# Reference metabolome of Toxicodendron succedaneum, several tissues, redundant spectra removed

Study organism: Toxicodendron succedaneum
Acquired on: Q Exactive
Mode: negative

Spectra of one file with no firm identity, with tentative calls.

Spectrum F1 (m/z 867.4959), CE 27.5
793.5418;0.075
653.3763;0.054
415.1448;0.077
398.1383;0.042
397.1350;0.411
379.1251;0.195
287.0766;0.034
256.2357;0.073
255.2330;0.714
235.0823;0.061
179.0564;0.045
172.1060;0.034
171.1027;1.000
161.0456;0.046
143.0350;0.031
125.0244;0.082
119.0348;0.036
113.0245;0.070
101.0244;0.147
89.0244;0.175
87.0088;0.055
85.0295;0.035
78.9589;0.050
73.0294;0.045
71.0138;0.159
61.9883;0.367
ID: Tentative composition C42H75O18-.
Annotated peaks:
- 71.0138 C3H3O2-
- 73.0294 C3H5O2-
- 87.0088 C3H3O3-
- 89.0244 C3H5O3-
- 101.0244 C4H5O3-
- 113.0245 C5H5O3-
- 125.0244 C6H5O3-
- 161.0456 C6H9O5-
- 171.1027 C9H15O3-
- 179.0564 C6H11O6-
- 235.0823 C9H15O7-
- 255.2330 C16H31O2-
- 379.1251 C15H23O11-
- 397.1350 C15H25O12-
- 653.3763 C31H57O14-

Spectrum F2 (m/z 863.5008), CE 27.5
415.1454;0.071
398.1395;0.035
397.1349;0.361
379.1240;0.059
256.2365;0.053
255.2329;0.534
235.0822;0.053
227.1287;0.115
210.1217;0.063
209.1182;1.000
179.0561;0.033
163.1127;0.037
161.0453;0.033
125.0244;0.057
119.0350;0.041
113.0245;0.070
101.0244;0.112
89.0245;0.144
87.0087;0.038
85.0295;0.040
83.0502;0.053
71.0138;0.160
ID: Tentative composition C43H75O17-.
Annotated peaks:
- 71.0138 C3H3O2-
- 83.0502 C5H7O-
- 85.0295 C4H5O2-
- 89.0245 C3H5O3-
- 101.0244 C4H5O3-
- 113.0245 C5H5O3-
- 119.0350 C4H7O4-
- 125.0244 C6H5O3-
- 209.1182 C12H17O3-
- 227.1287 C12H19O4-
- 235.0822 C9H15O7-
- 255.2329 C16H31O2-
- 379.1240 C15H23O11-
- 397.1349 C15H25O12-
- 415.1454 C15H27O13-

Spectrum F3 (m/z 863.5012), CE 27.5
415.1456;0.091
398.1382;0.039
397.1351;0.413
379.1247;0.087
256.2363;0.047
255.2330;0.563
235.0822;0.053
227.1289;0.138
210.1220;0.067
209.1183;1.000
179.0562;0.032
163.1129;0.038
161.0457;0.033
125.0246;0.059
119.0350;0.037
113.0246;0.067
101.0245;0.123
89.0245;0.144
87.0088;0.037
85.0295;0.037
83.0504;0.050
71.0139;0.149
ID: Tentative composition C43H75O17-.
Annotated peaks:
- 71.0139 C3H3O2-
- 83.0504 C5H7O-
- 89.0245 C3H5O3-
- 101.0245 C4H5O3-
- 113.0246 C5H5O3-
- 125.0246 C6H5O3-
- 209.1183 C12H17O3-
- 227.1289 C12H19O4-
- 235.0822 C9H15O7-
- 255.2330 C16H31O2-
- 379.1247 C15H23O11-
- 397.1351 C15H25O12-
- 415.1456 C15H27O13-

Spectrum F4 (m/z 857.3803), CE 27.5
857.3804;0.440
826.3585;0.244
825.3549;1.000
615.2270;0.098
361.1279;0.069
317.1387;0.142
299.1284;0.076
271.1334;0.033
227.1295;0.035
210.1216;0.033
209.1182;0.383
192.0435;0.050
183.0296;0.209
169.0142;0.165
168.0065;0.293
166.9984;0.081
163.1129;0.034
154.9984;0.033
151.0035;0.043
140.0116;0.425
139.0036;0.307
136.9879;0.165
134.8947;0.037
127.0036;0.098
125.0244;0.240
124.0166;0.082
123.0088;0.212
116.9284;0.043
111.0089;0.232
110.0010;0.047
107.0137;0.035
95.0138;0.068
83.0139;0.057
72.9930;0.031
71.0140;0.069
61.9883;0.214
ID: Mass differences fit CH4O to 825.3549. Fragments with one fitting formula: 127.0036 C5H3O4-, 125.0244 C6H5O3-, 111.0089 C5H3O3-, 95.0138 C5H3O2-, 83.0139 C4H3O2-, 71.0140 C3H3O2-. No formula scored well. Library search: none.

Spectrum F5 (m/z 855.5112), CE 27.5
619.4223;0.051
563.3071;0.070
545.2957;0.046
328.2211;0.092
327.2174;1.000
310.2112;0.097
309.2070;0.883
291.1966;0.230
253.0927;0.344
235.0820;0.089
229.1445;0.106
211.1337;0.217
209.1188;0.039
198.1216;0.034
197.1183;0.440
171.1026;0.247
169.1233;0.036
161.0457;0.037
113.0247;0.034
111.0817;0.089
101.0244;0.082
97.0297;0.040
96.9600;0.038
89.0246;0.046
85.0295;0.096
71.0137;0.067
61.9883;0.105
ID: Fragments with one fitting formula: 171.1026 C9H15O3-, 111.0817 C7H11O-, 101.0244 C4H5O3-, 85.0295 C4H5O2-, 71.0137 C3H3O2-. No formula scored well. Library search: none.

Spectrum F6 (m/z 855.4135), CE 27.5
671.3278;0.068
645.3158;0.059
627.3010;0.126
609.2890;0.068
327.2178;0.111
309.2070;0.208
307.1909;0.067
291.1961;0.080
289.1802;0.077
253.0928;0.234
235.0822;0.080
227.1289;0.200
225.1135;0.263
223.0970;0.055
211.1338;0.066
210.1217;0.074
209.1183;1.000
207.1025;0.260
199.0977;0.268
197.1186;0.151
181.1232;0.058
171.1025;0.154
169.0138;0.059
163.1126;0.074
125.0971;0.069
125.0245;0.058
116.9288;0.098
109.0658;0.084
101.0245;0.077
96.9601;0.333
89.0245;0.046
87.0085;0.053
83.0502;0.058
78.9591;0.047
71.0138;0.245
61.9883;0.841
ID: Fragments with one fitting formula: 171.1025 C9H15O3-, 163.1126 C11H15O-, 125.0971 C8H13O-, 125.0245 C6H5O3-, 109.0658 C7H9O-, 101.0245 C4H5O3-, 87.0085 C3H3O3-, 83.0502 C5H7O-, 71.0138 C3H3O2-. No formula scored well. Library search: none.

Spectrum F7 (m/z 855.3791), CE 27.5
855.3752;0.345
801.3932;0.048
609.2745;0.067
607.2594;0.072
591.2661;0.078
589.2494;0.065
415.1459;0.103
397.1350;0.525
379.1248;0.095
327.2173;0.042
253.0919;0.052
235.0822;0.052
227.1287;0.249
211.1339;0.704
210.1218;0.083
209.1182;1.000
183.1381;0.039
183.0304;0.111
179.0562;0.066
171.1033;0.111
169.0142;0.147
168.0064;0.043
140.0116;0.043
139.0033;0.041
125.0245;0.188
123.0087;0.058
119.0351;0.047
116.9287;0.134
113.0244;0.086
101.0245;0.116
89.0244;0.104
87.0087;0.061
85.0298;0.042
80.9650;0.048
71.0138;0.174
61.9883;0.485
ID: Fragments with one fitting formula: 171.1033 C9H15O3-, 125.0245 C6H5O3-, 113.0244 C5H5O3-, 101.0245 C4H5O3-, 89.0244 C3H5O3-, 87.0087 C3H3O3-, 71.0138 C3H3O2-. No formula scored well. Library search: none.

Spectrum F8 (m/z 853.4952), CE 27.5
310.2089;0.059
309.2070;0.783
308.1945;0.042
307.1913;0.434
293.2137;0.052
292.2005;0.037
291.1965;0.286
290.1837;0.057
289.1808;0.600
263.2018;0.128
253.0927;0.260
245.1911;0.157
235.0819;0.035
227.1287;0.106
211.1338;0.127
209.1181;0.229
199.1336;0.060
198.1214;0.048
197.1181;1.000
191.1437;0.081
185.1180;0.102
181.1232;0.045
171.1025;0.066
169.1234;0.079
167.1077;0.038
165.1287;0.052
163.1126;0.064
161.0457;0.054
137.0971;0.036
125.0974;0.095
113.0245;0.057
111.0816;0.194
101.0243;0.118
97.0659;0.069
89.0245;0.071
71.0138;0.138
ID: Fragments with one fitting formula: 171.1025 C9H15O3-, 169.1234 C10H17O2-, 165.1287 C11H17O-, 161.0457 C6H9O5-, 125.0974 C8H13O-, 113.0245 C5H5O3-, 111.0816 C7H11O-, 101.0243 C4H5O3-, 97.0659 C6H9O-, 89.0245 C3H5O3-, 71.0138 C3H3O2-. No formula scored well. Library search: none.

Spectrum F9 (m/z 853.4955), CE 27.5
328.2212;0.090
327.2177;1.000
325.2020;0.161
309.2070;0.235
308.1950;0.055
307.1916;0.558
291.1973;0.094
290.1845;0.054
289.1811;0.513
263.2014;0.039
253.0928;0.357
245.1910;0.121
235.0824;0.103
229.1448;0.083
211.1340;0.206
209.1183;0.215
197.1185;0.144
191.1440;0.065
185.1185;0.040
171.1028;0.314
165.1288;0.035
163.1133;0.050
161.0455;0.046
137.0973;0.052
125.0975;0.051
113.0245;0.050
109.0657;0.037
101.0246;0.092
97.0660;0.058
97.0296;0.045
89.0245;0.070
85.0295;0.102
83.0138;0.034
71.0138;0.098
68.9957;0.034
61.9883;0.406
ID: Tentative composition C45H73O15-.
Annotated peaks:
- 71.0138 C3H3O2-
- 85.0295 C4H5O2-
- 89.0245 C3H5O3-
- 97.0296 C5H5O2-
- 97.0660 C6H9O-
- 101.0246 C4H5O3-
- 113.0245 C5H5O3-
- 125.0975 C8H13O-
- 137.0973 C9H13O-
- 161.0455 C6H9O5-
- 163.1133 C11H15O-
- 171.1028 C9H15O3-
- 185.1185 C10H17O3-
- 191.1440 C13H19O-
- 197.1185 C11H17O3-
- 209.1183 C12H17O3-
- 211.1340 C12H19O3-
- 229.1448 C12H21O4-
- 235.0824 C9H15O7-
- 245.1910 C17H25O-
- 253.0928 C9H17O8-
- 289.1811 C18H25O3-
- 291.1973 C18H27O3-
- 307.1916 C18H27O4-
- 309.2070 C18H29O4-
- 325.2020 C18H29O5-
- 327.2177 C18H31O5-

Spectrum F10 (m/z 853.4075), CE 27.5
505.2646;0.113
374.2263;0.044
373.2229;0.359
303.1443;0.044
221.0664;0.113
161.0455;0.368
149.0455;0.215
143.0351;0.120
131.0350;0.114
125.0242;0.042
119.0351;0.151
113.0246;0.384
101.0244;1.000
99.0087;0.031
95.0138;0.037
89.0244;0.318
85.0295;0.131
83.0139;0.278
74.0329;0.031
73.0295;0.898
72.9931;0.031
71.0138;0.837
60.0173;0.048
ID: Fragments with one fitting formula: 143.0351 C6H7O4-, 131.0350 C5H7O4-, 119.0351 C4H7O4-, 113.0246 C5H5O3-, 101.0244 C4H5O3-, 89.0244 C3H5O3-, 85.0295 C4H5O2-, 83.0139 C4H3O2-, 73.0295 C3H5O2-, 71.0138 C3H3O2-. Often a marker: 113.0246 (hexuronic acid or hexose fragment), 89.0244 (lactate); isomers are possible. No formula scored well. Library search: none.

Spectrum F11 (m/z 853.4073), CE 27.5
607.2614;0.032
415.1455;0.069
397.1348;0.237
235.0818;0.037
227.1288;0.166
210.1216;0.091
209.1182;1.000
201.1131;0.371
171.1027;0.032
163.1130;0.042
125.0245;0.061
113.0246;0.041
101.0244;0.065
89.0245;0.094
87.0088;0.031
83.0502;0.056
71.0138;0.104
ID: Tentative composition C39H65O20-.
Annotated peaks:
- 71.0138 C3H3O2-
- 83.0502 C5H7O-
- 89.0245 C3H5O3-
- 101.0244 C4H5O3-
- 113.0246 C5H5O3-
- 125.0245 C6H5O3-
- 163.1130 C11H15O-
- 201.1131 C10H17O4-
- 209.1182 C12H17O3-
- 227.1288 C12H19O4-
- 397.1348 C15H25O12-
- 415.1455 C15H27O13-

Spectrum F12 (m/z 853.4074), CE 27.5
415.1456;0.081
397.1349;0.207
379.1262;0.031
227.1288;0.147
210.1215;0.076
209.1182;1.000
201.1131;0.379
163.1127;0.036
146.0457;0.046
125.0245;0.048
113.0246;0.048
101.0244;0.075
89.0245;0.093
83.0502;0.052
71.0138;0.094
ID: Tentative composition C39H65O20-.
Annotated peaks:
- 71.0138 C3H3O2-
- 83.0502 C5H7O-
- 89.0245 C3H5O3-
- 101.0244 C4H5O3-
- 113.0246 C5H5O3-
- 125.0245 C6H5O3-
- 201.1131 C10H17O4-
- 209.1182 C12H17O3-
- 227.1288 C12H19O4-
- 397.1349 C15H25O12-
- 415.1456 C15H27O13-

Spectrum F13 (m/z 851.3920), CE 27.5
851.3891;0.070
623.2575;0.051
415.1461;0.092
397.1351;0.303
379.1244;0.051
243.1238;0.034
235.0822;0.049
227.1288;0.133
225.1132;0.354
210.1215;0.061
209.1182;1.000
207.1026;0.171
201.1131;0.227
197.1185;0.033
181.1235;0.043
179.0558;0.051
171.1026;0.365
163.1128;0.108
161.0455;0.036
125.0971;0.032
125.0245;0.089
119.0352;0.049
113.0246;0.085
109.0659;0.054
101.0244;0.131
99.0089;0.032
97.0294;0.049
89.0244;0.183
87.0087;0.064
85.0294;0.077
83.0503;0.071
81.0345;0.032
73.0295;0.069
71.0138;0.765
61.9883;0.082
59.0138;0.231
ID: Fragments with one fitting formula: 171.1026 C9H15O3-, 163.1128 C11H15O-, 125.0245 C6H5O3-, 113.0246 C5H5O3-, 109.0659 C7H9O-, 101.0244 C4H5O3-, 89.0244 C3H5O3-, 87.0087 C3H3O3-, 85.0294 C4H5O2-, 83.0503 C5H7O-, 73.0295 C3H5O2-, 71.0138 C3H3O2-, 59.0138 C2H3O2-. Often a marker: 89.0244 (lactate); isomers are possible. No formula scored well. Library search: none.

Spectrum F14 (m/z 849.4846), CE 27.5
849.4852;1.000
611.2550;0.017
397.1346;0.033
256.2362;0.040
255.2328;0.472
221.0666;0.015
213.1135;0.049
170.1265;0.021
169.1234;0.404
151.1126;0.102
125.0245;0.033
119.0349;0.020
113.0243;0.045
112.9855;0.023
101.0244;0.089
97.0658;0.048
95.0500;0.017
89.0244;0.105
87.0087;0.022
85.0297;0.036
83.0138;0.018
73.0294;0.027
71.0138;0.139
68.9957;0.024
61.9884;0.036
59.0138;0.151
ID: Ion C42H73O17-, likely [M-H]- of C42H74O17; structure open.
Annotated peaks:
- 59.0138 C2H3O2-
- 71.0138 C3H3O2-
- 73.0294 C3H5O2-
- 85.0297 C4H5O2-
- 87.0087 C3H3O3-
- 89.0244 C3H5O3-
- 97.0658 C6H9O-
- 101.0244 C4H5O3-
- 113.0243 C5H5O3-
- 119.0349 C4H7O4-
- 125.0245 C6H5O3-
- 151.1126 C10H15O-
- 169.1234 C10H17O2-
- 213.1135 C11H17O4-
- 255.2328 C16H31O2-
- 397.1346 C15H25O12-
- 849.4852 C42H73O17- precursor

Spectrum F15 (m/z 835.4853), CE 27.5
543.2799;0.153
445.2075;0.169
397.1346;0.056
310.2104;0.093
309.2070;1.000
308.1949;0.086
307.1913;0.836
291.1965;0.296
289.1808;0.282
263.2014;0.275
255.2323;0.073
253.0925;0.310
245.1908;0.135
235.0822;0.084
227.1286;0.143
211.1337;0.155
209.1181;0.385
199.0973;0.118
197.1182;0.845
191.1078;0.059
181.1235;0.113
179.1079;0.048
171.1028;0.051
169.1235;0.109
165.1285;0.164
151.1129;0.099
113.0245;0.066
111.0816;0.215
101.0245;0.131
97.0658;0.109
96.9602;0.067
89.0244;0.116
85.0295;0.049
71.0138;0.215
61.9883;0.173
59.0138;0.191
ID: Fragments with one fitting formula: 171.1028 C9H15O3-, 169.1235 C10H17O2-, 165.1285 C11H17O-, 151.1129 C10H15O-, 113.0245 C5H5O3-, 111.0816 C7H11O-, 101.0245 C4H5O3-, 97.0658 C6H9O-, 89.0244 C3H5O3-, 71.0138 C3H3O2-, 59.0138 C2H3O2-. No formula scored well. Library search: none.

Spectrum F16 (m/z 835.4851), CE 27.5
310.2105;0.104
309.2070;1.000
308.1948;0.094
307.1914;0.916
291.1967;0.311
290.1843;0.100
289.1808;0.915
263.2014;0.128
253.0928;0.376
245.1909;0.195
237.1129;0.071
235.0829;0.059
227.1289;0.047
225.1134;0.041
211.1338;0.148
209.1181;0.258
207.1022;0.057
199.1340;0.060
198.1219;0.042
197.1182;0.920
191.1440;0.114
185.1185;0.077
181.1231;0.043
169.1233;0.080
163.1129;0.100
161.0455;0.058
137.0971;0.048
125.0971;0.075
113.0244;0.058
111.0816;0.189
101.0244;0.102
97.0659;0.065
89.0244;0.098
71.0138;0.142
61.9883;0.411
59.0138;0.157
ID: Fragments with one fitting formula: 169.1233 C10H17O2-, 163.1129 C11H15O-, 125.0971 C8H13O-, 113.0244 C5H5O3-, 111.0816 C7H11O-, 101.0244 C4H5O3-, 97.0659 C6H9O-, 89.0244 C3H5O3-, 71.0138 C3H3O2-, 59.0138 C2H3O2-. No formula scored well. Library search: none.
